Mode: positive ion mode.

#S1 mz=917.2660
121.0276[32]; 147.0434[80] C9H7O2+; 271.0576[1000] C15H11O5+; 272.0610[157]; 273.0646[20]; 289.0682[126] C15H13O6+; 293.0995[83] C15H17O6+; 301.0677[87] C16H13O6+; 433.1085[168]; 434.1126[41]; 755.2134[170] C37H39O17+; 756.2172[78]; 917.2658[84] precursor
What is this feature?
Ion C43H49O22+, likely [M]+ of C43H49O22; structure open. Class: Flavonoids. Eluted at 201 s.
Possible structures for C43H49O22 [M]+ (probability): Pelargonidin 3-(4'''-feruloylrutinoside)-5-glucoside, COc1cc(C=CC(=O)OC2C(C)OC(OCC3OC(Oc4cc5c(OC6OC(CO)C(O)C(O)C6O)cc(O)cc5[o+]c4-c4ccc(O)cc4)C(O)C(O)C3O)C(O)C2O)ccc1O: 0.27; not listed: 0.73

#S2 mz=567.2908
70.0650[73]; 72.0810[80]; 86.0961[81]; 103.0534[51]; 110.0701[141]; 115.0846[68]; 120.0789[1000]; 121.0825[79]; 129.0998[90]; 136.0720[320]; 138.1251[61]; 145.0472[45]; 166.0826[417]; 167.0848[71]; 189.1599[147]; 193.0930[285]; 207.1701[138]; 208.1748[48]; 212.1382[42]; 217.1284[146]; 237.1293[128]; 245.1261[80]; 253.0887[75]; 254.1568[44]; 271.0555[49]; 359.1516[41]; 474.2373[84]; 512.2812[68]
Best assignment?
Small ions: 103.0534 C8H7+, 86.0961 C5H12N+, 72.0810 C4H10N+, 70.0650 C4H8N+. No confident formula. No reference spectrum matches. Eluted at 253 s.

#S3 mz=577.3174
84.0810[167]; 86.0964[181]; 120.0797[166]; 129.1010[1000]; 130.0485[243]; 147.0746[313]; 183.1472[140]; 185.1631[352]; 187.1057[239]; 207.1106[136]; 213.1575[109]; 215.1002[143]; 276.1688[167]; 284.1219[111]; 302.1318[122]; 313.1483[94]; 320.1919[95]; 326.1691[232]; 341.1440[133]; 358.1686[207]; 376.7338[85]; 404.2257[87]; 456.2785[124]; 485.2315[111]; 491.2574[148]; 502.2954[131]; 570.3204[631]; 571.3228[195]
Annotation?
Small ions: 147.0746 C5H11N2O3+, 86.0964 C5H12N+, 84.0810 C5H10N+. Possible markers: 86.0964 (leucine or isoleucine immonium), 84.0810 (lysine or pipecolate immonium). No confident formula. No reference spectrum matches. Eluted at 204 s.

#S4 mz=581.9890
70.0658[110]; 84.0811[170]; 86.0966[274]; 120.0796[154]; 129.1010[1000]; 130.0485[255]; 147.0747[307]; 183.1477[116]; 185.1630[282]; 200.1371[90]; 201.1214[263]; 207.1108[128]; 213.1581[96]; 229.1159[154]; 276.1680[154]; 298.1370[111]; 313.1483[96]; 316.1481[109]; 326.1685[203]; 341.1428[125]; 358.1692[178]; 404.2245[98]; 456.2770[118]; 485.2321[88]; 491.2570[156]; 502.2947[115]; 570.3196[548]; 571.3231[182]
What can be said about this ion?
Small ions: 147.0747 C5H11N2O3+, 86.0966 C5H12N+, 84.0811 C5H10N+, 70.0658 C4H8N+. Possible markers: 86.0966 (leucine or isoleucine immonium), 84.0811 (lysine or pipecolate immonium). No confident formula. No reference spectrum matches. Eluted at 212 s.

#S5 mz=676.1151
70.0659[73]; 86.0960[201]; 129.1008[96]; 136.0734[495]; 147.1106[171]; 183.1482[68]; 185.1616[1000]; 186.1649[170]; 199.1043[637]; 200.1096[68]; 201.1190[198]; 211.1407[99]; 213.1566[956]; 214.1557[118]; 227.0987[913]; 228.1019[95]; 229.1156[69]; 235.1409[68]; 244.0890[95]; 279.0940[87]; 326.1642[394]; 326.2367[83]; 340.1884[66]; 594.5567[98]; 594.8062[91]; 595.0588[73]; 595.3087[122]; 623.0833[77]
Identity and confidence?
Small ions: 86.0960 C5H12N+, 70.0659 C4H8N+. Possible markers: 86.0960 (leucine or isoleucine immonium). No confident formula. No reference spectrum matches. Eluted at 236 s.

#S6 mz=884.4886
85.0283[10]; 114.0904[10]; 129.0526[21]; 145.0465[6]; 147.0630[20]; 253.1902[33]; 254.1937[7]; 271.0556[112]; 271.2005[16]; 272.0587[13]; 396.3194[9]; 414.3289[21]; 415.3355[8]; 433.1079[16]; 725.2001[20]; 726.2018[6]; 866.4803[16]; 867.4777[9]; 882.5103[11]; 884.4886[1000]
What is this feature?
Losses from the precursor: H2O to 866.4803. Small ions: 85.0283 C4H5O2+. No confident formula. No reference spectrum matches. Eluted at 235 s.

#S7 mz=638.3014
129.1012[126] C6H13N2O+; 147.0416[188]; 147.0753[68] C5H11N2O3+; 165.0515[57]; 175.1149[74]; 177.0534[62] C10H9O3+; 197.1223[61]; 222.1102[1000] C12H16NO3+; 223.1158[106]; 236.1221[75] C8H18N3O5+; 271.0583[201] C15H11O5+; 293.0984[87]; 293.1828[751] C16H25N2O3+; 294.1839[175]; 316.1011[59] C13H18NO8+; 323.1117[61] C16H19O7+; 396.2263[225] C23H30N3O3+; 396.7253[70]; 456.2452[689] C25H34N3O5+; 457.2444[414]; 458.2454[146]; 474.2542[982]; 475.2592[249]; 511.2423[66]; 635.2385[65]; 635.2850[127]; 636.3091[104]; 638.3013[362] precursor
Which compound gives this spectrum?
[M+H]+ of C34H43N3O9; best candidate, uncertain: O=C(CCc1ccc(O)c(O)c1)NCCCCN(CCCNC(=O)CCc1ccc(O)c(O)c1)C(=O)CCc1ccc(O)c(O)c1. Class: Phenols. Eluted at 218 s.
Possible structures for C34H43N3O9 [M+H]+ (probability): O=C(CCc1ccc(O)c(O)c1)NCCCCN(CCCNC(=O)CCc1ccc(O)c(O)c1)C(=O)CCc1ccc(O)c(O)c1: 0.56; not listed: 0.44

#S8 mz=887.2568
110.0708[54]; 120.0797[72]; 130.0638[34]; 159.0903[86]; 175.1067[27]; 271.0570[1000] C15H11O5+; 272.0605[166]; 273.0627[23]; 349.1617[21]; 377.1536[62] C27H21O2+; 433.1089[163] C21H21O10+; 434.1131[36]; 448.1900[24]; 563.2160[121]; 564.2147[32]; 725.2023[175] C36H37O16+; 726.2046[80]; 727.2095[21]; 884.4948[161]; 885.4984[96]; 887.2540[75] precursor
Identity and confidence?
Ion C42H47O21+, likely [M]+ of C42H47O21; structure open. Eluted at 223 s.
Possible structures for C42H47O21 [M]+ (probability): Pelargonidin 3-(4'''-p-coumarylrutinoside)-5-glucoside, CC1OC(OCC2OC(Oc3cc4c(OC5OC(CO)C(O)C(O)C5O)cc(O)cc4[o+]c3-c3ccc(O)cc3)C(O)C(O)C2O)C(O)C(O)C1OC(=O)C=Cc1ccc(O)cc1: 0.46; not listed: 0.54

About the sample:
Organism: Solanum tuberosum
MS platform: maXis
Preparation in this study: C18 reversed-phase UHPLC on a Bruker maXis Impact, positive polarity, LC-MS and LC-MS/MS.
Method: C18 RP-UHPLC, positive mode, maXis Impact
Project: Food potato 2018
Tags: Food, potato
